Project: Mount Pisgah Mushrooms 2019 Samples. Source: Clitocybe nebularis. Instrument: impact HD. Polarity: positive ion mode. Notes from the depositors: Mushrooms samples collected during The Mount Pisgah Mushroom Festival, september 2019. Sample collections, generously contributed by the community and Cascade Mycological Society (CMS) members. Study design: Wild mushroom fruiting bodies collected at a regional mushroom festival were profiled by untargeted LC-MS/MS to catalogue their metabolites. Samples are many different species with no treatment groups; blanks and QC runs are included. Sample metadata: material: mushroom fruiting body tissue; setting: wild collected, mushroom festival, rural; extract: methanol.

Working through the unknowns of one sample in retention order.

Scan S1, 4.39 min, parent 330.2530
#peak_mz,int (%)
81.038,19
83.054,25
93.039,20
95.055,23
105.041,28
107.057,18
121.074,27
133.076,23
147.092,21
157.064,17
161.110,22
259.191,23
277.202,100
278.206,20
Fragments with one fitting formula: 147.092 C9H11N2+, 133.076 C8H9N2+. No confident formula. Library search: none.

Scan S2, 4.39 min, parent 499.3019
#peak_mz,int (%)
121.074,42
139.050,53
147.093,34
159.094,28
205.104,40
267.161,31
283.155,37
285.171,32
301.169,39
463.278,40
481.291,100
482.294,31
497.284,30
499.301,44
Neutral losses: H2O to 481.291. Fragments with one fitting formula: 139.050 C6H7N2O2+. No confident formula. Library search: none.

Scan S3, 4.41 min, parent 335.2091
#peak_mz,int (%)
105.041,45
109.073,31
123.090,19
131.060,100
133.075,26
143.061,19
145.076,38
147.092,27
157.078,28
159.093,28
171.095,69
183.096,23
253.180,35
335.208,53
Fragments with one fitting formula: 147.092 C9H11N2+, 145.076 C9H9N2+, 133.075 C8H9N2+, 131.060 C8H7N2+. No confident formula. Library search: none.

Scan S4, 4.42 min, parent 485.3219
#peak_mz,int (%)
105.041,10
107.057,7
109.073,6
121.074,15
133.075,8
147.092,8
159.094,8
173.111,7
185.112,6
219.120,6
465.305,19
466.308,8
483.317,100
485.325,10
Fragments with one fitting formula: 133.075 C8H9N2+. No confident formula. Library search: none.

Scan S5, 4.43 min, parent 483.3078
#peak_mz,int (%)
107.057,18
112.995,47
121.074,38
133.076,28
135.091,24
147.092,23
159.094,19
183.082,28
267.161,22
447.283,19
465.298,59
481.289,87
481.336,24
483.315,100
Fragments with one fitting formula: 135.091 C8H11N2+, 133.076 C8H9N2+. No confident formula. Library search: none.

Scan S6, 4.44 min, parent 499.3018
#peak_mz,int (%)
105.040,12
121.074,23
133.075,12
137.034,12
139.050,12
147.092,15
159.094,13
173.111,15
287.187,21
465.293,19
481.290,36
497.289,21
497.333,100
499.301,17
Neutral losses: H2O to 481.290. Fragments with one fitting formula: 147.092 C9H11N2+, 139.050 C6H7N2O2+, 133.075 C8H9N2+. No confident formula. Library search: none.

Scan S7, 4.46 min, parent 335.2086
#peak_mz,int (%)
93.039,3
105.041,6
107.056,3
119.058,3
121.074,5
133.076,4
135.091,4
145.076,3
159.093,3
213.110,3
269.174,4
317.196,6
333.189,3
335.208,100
Neutral losses: H2O to 317.196. Fragments with one fitting formula: 145.076 C9H9N2+, 133.076 C8H9N2+. Ranked ion formulas (unconfirmed): C17H27N4O3+, score 0.42. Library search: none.

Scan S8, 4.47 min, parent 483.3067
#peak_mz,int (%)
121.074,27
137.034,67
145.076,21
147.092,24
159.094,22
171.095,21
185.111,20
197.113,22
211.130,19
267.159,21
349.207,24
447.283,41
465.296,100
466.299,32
Neutral losses: H2O to 465.296, 2 H2O to 447.283. Fragments with one fitting formula: 145.076 C9H9N2+. No confident formula. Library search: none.

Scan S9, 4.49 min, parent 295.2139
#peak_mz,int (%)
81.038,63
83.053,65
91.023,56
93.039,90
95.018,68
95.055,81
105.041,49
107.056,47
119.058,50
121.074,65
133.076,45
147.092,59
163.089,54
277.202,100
Neutral losses: H2O to 277.202. Fragments with one fitting formula: 133.076 C8H9N2+. No confident formula. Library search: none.

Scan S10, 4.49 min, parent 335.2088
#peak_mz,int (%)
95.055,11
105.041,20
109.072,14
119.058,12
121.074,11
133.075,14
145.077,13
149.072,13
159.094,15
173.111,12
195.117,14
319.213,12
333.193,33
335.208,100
Fragments with one fitting formula: 133.075 C8H9N2+. No confident formula. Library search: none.

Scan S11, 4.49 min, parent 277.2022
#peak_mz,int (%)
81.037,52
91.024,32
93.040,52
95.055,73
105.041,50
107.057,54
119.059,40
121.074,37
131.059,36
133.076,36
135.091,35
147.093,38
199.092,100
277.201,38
Fragments with one fitting formula: 133.076 C8H9N2+. No confident formula. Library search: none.

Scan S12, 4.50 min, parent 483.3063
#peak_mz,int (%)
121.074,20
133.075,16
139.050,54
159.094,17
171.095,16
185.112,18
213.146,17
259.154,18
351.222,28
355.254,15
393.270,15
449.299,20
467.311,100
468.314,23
Fragments with one fitting formula: 139.050 C6H7N2O2+, 133.075 C8H9N2+. No confident formula. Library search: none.

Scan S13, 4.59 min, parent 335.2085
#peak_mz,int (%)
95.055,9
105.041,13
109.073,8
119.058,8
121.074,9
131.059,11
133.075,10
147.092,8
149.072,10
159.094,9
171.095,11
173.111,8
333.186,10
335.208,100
No confident formula. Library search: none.

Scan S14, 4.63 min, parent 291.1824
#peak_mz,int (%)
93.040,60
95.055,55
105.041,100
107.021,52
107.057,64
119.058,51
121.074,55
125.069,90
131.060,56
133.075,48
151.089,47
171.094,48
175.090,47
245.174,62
Fragments with one fitting formula: 133.075 C8H9N2+, 131.060 C8H7N2+. No confident formula. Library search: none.

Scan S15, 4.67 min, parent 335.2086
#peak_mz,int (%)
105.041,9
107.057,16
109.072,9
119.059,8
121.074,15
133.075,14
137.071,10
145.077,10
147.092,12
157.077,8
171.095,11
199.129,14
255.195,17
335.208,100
Fragments with one fitting formula: 147.092 C9H11N2+, 133.075 C8H9N2+. Ranked ion formulas (unconfirmed): C17H27N4O3+, score 0.11. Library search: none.

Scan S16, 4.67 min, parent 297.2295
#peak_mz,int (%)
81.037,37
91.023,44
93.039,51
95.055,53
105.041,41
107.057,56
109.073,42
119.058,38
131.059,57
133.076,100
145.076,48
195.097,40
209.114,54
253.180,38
Fragments with one fitting formula: 133.076 C8H9N2+. No confident formula. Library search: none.

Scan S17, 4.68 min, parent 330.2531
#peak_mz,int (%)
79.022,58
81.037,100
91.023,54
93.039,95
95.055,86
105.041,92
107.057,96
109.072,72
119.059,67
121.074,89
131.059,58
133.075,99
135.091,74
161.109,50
Fragments with one fitting formula: 135.091 C8H11N2+, 133.075 C8H9N2+. No confident formula. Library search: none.

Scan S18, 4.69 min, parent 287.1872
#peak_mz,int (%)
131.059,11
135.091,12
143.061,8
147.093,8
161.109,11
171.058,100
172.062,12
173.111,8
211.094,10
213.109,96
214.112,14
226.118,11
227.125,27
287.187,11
Fragments with one fitting formula: 143.061 C9H7N2+, 135.091 C8H11N2+. No confident formula. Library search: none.

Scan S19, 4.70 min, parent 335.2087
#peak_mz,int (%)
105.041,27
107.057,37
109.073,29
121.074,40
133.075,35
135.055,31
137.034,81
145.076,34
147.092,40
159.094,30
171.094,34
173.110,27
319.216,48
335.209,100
Fragments with one fitting formula: 145.076 C9H9N2+, 133.075 C8H9N2+. No confident formula. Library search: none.

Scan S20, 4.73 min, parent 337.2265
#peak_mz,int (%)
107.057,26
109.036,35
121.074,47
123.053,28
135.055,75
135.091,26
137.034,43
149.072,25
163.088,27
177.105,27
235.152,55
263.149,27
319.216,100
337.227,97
Neutral losses: H2O to 319.216. Fragments with one fitting formula: 135.091 C8H11N2+. No confident formula. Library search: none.

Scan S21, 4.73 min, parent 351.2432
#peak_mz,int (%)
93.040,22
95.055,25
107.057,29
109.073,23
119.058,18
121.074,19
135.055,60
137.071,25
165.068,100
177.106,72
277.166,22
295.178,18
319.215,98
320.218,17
Best ion formula, uncertain: C23H31N2O+. A better scan would help confirm this. Some main peaks are unassigned, so the spectrum may be mixed.

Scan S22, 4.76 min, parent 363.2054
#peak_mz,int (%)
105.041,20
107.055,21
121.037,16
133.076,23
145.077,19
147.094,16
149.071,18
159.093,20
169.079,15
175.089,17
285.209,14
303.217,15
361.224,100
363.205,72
Fragments with one fitting formula: 133.076 C8H9N2+. No confident formula. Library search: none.

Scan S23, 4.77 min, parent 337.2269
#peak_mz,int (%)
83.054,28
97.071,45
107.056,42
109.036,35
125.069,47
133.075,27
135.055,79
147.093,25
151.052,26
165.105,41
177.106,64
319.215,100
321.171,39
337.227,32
Neutral losses: H2O to 319.215. No confident formula. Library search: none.

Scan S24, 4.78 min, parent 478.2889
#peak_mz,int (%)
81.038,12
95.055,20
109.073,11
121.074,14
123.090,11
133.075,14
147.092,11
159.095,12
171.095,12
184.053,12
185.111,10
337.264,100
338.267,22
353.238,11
Fragments with one fitting formula: 147.092 C9H11N2+. No confident formula. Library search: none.

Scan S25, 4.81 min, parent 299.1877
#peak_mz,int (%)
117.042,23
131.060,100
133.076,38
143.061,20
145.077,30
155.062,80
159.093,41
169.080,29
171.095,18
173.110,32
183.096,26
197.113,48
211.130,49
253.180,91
Fragments with one fitting formula: 133.076 C8H9N2+, 131.060 C8H7N2+. No confident formula. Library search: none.

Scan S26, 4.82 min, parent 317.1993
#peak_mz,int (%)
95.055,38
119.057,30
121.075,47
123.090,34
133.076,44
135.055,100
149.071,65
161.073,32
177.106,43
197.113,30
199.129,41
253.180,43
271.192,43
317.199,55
Fragments with one fitting formula: 133.076 C8H9N2+. No confident formula. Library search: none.

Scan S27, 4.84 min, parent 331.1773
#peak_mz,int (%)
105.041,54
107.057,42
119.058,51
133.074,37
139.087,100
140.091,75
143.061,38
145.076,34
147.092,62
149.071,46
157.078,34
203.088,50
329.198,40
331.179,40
Fragments with one fitting formula: 145.076 C9H9N2+. No confident formula. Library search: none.

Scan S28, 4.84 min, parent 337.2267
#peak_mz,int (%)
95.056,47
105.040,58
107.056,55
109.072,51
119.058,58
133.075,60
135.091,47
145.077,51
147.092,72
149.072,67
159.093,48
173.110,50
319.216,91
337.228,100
Neutral losses: H2O to 319.216. Fragments with one fitting formula: 147.092 C9H11N2+, 135.091 C8H11N2+, 133.075 C8H9N2+. No confident formula. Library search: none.

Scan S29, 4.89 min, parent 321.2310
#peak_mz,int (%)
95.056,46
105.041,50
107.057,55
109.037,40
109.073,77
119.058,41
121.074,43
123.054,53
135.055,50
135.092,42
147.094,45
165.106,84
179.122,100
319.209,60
Fragments with one fitting formula: 135.092 C8H11N2+. No confident formula. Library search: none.
